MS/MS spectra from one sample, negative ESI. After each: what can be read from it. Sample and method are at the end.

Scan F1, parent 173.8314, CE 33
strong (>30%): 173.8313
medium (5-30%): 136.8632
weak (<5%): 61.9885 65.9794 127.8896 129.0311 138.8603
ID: Likely inorganic or metal-containing ion. Confidence 0.80. It comes off at 4.7 min.

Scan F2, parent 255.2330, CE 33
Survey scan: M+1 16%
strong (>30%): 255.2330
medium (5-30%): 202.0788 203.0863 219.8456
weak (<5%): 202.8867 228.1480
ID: Ion C16H31O2-, likely [M-H]- of C16H32O2; structure open. It comes off at 4.7 min.

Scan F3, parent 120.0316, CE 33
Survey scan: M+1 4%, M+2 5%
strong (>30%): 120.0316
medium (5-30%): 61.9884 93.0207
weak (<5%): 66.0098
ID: Composition C4H2N5-; not identified further. It comes off at 4.7 min.

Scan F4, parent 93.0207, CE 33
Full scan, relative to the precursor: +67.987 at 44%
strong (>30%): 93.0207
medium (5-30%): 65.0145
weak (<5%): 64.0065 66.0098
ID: Ion C3HN4-, likely [M-H]- of C3H2N4; structure open. It comes off at 4.7 min.

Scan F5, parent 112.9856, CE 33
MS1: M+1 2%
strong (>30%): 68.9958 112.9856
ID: Likely Trifluoroacetic acid, O=C(O)C(F)(F)F (C2HF3O2, [M-H]-). Likely class: Carboxylic acids and derivatives. This scan alone may not settle the call. Confidence 0.77. It comes off at 4.7 min.
Fragment ions: 68.9958 = CF3- loss of CO2; 112.9856 = precursor
Candidates for C2HF3O2 [M-H]-, with the chance of each: Trifluoroacetic acid, O=C(O)C(F)(F)F (0.77); none of these (0.23)

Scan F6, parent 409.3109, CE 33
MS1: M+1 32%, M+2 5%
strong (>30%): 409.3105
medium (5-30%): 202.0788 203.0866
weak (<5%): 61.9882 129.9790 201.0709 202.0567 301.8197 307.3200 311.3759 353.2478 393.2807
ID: Ion C28H41O2-, likely [M-H]- of C28H42O2; structure open. It comes off at 4.7 min.

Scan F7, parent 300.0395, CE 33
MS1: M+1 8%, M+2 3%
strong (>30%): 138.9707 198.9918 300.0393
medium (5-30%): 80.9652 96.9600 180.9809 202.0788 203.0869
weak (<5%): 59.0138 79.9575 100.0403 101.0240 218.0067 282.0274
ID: [M-H]- of C8H15NO9S; best candidate, uncertain: N-Acetylglucosamine 6-sulfate, CC(=O)NC1C(O)OC(COS(=O)(=O)O)C(O)C1O. Likely class: Organooxygen compounds. Confidence 0.69. It comes off at 4.7 min.
Fragment ions: 59.0138 = C2H3O2-; 80.9652 = HO3S-; 96.9600 = HO4S-; 100.0403 = C4H6NO2- loss of C4H8O7S; 101.0240 = C4H5O3- loss of C4H9NO6S; 138.9707 = C2H3O5S- loss of C6H11NO4; 180.9809 = C4H5O6S- loss of C4H9NO3; 198.9918 = C4H7O7S- loss of C4H7NO2; 300.0393 = precursor
Candidates for C8H15NO9S [M-H]-, with the chance of each: N-Acetylglucosamine 6-sulfate, CC(=O)NC1C(O)OC(COS(=O)(=O)O)C(O)C1O (0.69); N-Acetylgalactosamine 6-sulfate, CC(=O)NC(C=O)C(O)C(O)C(O)COS(=O)(=O)O (0.03); none of these (0.28)

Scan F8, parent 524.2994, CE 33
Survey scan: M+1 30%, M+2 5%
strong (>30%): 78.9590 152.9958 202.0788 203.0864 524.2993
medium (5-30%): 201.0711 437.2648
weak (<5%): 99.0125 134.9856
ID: Probably LPS 18:0, C24H48NO9P, as [M-H]-. Confidence 0.80. It comes off at 4.7 min.
Fragment ions: 78.9590 = O3P-; 152.9958 = C3H6O5P-; 201.0711 = C16H9-; 524.2993 = precursor

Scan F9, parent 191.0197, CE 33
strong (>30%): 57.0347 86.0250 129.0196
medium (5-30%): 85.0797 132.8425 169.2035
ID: Best ion formula, uncertain: C6H7O7-. Much of the strong signal is not assigned to this ion. The spectrum may be mixed. It comes off at 4.7 min.

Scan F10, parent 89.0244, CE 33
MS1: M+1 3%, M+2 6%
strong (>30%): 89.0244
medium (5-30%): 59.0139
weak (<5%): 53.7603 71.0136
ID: Tentatively Glyceraldehyde, O=CC(O)CO or a related isomer (C3H6O3, [M-H]-). Confidence 0.53. It comes off at 4.7 min.
Fragment ions: 59.0139 = C2H3O2- loss of CH2O; 71.0136 = C3H3O2- loss of H2O; 89.0244 = precursor
Candidates for C3H6O3 [M-H]-, with the chance of each: Lactic acid, CC(O)C(=O)O (0.30); Glyceraldehyde, O=CC(O)CO (0.23); none of these (0.47)

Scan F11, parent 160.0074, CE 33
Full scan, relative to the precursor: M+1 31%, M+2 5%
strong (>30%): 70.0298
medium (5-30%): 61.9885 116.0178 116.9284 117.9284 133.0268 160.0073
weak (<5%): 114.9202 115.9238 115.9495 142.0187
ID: Low-mass fragments fit 70.0298 C3H4NO-. Formula: undetermined. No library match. It comes off at 4.7 min.

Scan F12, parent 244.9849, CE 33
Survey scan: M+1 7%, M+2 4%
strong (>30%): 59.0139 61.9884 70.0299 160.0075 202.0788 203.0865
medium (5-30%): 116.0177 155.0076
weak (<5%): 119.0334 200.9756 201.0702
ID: Low-mass fragments fit 59.0139 C2H3O2-. Formula: undetermined. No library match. It comes off at 4.7 min.

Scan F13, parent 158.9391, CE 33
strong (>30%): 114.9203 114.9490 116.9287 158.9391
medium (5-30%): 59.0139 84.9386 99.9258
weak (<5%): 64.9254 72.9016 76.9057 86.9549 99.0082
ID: Likely inorganic or metal-containing ion. Confidence 0.80. It comes off at 4.8 min.

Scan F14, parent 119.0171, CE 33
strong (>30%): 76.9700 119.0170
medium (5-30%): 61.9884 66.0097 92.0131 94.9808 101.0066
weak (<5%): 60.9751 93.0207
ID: Mass differences fit C3H6 to 76.9700. Formula: undetermined. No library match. The spectrum may be mixed. It comes off at 4.8 min.

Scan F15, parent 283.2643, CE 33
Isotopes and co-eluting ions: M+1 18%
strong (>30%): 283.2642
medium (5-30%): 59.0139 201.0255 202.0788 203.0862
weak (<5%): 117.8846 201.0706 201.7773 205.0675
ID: Ion C18H35O2-, likely [M-H]- of C18H36O2; structure open. It comes off at 4.9 min.

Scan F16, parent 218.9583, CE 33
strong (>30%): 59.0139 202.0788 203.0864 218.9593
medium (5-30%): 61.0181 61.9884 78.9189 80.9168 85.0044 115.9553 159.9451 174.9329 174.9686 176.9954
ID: Formula: undetermined. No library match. The spectrum may be mixed. It comes off at 4.9 min.

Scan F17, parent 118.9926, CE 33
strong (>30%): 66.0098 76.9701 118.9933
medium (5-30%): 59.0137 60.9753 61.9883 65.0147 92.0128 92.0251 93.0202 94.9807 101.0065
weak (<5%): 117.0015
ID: Low-mass fragments fit 59.0137 C2H3O2-. Formula: undetermined. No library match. The spectrum may be mixed. It comes off at 4.9 min.

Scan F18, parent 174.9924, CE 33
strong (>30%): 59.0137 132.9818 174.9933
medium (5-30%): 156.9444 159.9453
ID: Likely inorganic or metal-containing ion. Confidence 0.65. The spectrum may be mixed. It comes off at 4.9 min.

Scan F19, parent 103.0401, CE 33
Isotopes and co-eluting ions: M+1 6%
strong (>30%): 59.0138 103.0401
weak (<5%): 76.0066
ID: Composition C4H7O3-; not identified further. This scan alone may not settle the call. Confidence 0.97. It comes off at 4.9 min.
Fragment ions: 59.0138 = C2H3O2- loss of C2H4O; 103.0401 = precursor

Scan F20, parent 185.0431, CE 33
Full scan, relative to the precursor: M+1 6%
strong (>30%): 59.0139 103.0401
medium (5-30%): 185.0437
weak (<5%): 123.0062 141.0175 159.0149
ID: Low-mass fragments fit 103.0401 C4H7O3-, 59.0139 C2H3O2-. Formula: undetermined. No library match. It comes off at 5.0 min.

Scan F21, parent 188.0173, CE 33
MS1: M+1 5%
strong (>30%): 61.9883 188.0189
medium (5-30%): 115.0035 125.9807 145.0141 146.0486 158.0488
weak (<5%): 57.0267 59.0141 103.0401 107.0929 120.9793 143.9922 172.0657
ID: Likely inorganic or metal-containing ion. Confidence 0.80. It comes off at 5.0 min.

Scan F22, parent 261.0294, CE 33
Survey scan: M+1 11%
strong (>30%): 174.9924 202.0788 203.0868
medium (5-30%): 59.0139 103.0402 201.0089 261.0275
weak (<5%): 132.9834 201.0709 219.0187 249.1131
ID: Mass differences fit C2H4O2 to 201.0089. Low-mass fragments fit 103.0402 C4H7O3-, 59.0139 C2H3O2-. Formula: undetermined. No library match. It comes off at 5.0 min.

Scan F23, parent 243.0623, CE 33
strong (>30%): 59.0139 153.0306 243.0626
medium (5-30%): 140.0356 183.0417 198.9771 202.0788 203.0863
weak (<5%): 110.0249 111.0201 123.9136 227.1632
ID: [M-H]- of C9H12N2O6; best candidate, uncertain: Pseudouridine, O=c1[nH]cc(C2OC(CO)C(O)C2O)c(=O)[nH]1. Confidence 0.70. The spectrum may be mixed. It comes off at 5.0 min.
Fragment ions: 59.0139 = C2H3O2- loss of C7H8N2O4; 140.0356 = C6H6NO3- loss of C3H5NO3; 153.0306 = C6H5N2O3- loss of C3H6O3; 183.0417 = C7H7N2O4- loss of C2H4O2; 243.0626 = precursor
Candidates for C9H12N2O6 [M-H]-, with the chance of each: Pseudouridine, O=c1[nH]cc(C2OC(CO)C(O)C2O)c(=O)[nH]1 (0.70); O=c1cc(C2OC(CO)C(O)C2O)[nH]c(=O)[nH]1 (0.04); none of these (0.26)

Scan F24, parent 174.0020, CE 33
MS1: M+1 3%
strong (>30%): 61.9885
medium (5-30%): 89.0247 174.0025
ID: Likely inorganic or metal-containing ion. This scan alone may not settle the call. Confidence 0.78. It comes off at 5.0 min.

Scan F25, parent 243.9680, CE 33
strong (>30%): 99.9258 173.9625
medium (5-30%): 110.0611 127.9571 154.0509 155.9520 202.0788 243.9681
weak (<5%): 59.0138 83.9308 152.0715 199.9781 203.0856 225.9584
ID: Likely metal adduct ion. Confidence 0.61. It comes off at 5.0 min.

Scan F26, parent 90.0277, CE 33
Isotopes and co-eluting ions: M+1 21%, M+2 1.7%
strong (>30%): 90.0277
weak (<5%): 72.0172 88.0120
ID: Composition C3H5O3-; not identified further. The selected precursor is its M+1 isotope peak. It comes off at 5.0 min.

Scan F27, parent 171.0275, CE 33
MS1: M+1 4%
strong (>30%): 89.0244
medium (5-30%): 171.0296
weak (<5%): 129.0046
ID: [M-H+HCOONa]- of C4H8O3; best candidate, uncertain: 3-Hydroxyisobutyric acid, CC(CO)C(=O)O. This ion alone may not settle the call. Confidence 0.52. It comes off at 5.0 min.
Fragment ions: 89.0244 = C3H5O3- loss of C2H3NaO2

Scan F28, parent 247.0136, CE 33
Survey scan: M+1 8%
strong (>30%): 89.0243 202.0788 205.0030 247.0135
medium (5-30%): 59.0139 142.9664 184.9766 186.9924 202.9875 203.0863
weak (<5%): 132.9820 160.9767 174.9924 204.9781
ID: Mass differences fit C2H2O to 205.0030, C2H4O2 to 186.9924. Low-mass fragments fit 89.0243 C3H5O3-, 59.0139 C2H3O2-. Possible markers: 89.0243 (lactate). Formula: undetermined. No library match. It comes off at 5.0 min.

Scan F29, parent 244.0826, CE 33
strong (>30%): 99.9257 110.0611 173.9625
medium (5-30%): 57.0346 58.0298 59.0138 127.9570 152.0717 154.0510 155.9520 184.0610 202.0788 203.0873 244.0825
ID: Ion C10H14NO6-, likely [M-H]- of C10H15NO6; structure open. Much of the strong signal is not assigned to this ion. The spectrum may be mixed. It comes off at 5.0 min.

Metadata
Mass spectrometer: Thermo Orbitrap Exploris 120
Run type: pooled QC
Sample: chromatography: HILIC; ACQUITY UPLC BEH Amide (150 x 2.1 mm, 1.7 μm); material: Colon
Project: The colon tissues from TIGARf/f mice,DSS-induced TIGARf/f mice,TIGARf/fVil1-Cre mice and DSS-induced TIGARf/fVil1-Cre mice
